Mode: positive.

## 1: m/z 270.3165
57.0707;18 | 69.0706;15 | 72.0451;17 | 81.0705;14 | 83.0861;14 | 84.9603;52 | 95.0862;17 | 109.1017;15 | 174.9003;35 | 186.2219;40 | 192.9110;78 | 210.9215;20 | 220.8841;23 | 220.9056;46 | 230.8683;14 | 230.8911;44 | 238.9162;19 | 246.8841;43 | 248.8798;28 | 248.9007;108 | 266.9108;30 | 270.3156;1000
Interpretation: Ion formula probably C18H40N+. RT 0.1 min.

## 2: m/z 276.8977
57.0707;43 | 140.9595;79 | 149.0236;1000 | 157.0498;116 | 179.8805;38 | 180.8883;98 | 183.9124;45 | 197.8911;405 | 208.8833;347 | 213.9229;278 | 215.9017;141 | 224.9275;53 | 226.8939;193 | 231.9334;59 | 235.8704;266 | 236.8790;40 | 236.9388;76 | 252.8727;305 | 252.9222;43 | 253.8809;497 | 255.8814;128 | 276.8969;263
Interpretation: Reads as inorganic or metal-containing ion. Estimated probability 0.65. RT 0.4 min.

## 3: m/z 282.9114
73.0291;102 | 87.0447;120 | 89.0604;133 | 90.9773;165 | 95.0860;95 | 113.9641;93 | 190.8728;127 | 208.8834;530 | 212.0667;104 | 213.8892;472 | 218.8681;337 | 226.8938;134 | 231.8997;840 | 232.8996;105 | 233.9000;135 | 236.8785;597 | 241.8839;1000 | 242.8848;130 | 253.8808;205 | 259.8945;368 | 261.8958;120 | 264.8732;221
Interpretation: Reads as inorganic or metal-containing ion. Estimated probability 0.80. RT 0.4 min.

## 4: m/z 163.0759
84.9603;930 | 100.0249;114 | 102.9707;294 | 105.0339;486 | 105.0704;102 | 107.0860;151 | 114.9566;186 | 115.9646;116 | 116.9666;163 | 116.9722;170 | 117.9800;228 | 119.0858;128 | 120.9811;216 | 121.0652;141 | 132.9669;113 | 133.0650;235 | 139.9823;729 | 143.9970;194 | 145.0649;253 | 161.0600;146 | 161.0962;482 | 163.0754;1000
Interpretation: C10H11O2+; most likely C10H10O2 as [M+H]+. No structure assigned. RT 0.8 min.

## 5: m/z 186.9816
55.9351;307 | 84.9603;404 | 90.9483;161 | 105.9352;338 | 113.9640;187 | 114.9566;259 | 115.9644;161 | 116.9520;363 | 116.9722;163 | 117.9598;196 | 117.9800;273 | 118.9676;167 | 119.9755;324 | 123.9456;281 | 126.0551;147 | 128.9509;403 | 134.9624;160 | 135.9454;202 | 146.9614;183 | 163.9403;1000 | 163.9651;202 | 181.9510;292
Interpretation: Reads as inorganic or metal-containing ion. Estimated probability 0.80. RT 0.8 min.

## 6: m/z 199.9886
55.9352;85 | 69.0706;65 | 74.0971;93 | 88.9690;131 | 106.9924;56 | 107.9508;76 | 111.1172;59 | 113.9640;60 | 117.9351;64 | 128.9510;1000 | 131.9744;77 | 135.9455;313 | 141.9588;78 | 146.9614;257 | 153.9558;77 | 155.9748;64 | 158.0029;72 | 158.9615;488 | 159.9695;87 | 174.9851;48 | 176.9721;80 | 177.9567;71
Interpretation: Reads as inorganic or metal-containing ion. Estimated probability 0.80. RT 0.8 min.

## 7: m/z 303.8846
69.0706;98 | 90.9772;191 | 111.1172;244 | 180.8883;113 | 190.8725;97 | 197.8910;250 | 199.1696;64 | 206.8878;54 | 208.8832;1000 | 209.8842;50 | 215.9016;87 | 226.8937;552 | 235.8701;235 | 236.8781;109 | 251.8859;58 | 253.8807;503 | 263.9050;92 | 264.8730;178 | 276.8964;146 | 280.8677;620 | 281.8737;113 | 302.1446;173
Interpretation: Reads as inorganic or metal-containing ion. Estimated probability 0.80. RT 0.8 min.

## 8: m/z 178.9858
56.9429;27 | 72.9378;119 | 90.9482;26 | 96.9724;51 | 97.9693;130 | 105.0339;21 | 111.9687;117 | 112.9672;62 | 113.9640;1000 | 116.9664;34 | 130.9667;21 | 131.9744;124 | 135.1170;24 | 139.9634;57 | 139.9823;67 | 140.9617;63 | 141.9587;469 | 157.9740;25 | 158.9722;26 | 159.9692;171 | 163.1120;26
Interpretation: Reads as inorganic or metal-containing ion. Estimated probability 0.80. RT 0.8 min.

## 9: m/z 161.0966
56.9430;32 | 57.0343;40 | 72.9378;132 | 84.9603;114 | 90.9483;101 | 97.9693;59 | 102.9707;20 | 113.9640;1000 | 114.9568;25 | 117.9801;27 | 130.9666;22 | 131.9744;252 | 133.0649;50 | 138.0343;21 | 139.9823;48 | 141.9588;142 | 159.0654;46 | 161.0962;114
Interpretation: Ion formula probably C11H13O+. This spectrum alone may not be enough to confirm it. Much of the strong signal is not assigned to this ion. RT 0.8 min.

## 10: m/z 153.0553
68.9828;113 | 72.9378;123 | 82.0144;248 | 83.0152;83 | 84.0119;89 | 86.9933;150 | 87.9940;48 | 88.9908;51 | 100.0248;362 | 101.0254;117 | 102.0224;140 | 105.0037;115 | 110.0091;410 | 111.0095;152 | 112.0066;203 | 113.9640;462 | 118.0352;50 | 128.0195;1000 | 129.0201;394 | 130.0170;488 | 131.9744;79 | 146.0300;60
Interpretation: Ion formula probably C8H9O3+. This spectrum alone may not be enough to confirm it. Much of the strong signal is not assigned to this ion. RT 0.8 min.

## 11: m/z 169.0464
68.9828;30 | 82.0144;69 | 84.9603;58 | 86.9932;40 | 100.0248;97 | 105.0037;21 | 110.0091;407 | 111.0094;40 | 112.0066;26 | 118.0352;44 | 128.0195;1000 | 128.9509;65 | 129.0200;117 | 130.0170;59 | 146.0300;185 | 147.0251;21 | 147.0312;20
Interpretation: Likely magnesium adduct ion: MgC5H9N2O3+. Estimated probability 0.93. RT 0.8 min.

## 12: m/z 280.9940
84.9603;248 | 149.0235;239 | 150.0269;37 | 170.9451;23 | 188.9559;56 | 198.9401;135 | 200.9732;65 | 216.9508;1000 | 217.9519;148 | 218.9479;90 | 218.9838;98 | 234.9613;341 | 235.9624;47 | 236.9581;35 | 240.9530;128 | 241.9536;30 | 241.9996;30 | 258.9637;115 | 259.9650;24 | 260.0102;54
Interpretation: Reads as inorganic or metal-containing ion. Estimated probability 0.80. RT 0.8 min.

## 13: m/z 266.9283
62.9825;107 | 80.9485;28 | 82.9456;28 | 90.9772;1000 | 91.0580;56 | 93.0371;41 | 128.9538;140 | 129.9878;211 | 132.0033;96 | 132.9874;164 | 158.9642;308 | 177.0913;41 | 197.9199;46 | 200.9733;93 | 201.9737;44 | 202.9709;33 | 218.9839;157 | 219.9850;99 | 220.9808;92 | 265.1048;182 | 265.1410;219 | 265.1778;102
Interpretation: Reads as inorganic or metal-containing ion. Estimated probability 0.65. RT 0.9 min.

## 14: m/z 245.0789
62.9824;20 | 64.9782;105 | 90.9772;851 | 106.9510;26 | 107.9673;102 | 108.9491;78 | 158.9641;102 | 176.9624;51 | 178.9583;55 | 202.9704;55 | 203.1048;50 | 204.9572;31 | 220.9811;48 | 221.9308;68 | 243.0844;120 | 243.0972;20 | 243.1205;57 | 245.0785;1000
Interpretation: Ion formula probably C12H14NaO4+. This ion alone may not settle the call. RT 0.9 min.

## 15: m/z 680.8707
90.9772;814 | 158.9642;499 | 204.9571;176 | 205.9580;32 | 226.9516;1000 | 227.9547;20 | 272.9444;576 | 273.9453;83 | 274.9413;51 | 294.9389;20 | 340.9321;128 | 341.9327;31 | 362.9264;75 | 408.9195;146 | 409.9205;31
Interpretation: Reads as inorganic or metal-containing ion. Estimated probability 0.80. RT 0.9 min.

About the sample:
Acquired on: Q Exactive HF-X
Study design: Interlaboratory comparison of LC-MS analysis of marine dissolved organic matter and algal extracts. Runs are replicate injections of DOM samples and blanks from one lab in positive mode.
Run type: blank
Method: positive mode, MS2, Q Exactive HF-X
Project: DOM Interlab-LCMS 2021 - lab 18
MassIVE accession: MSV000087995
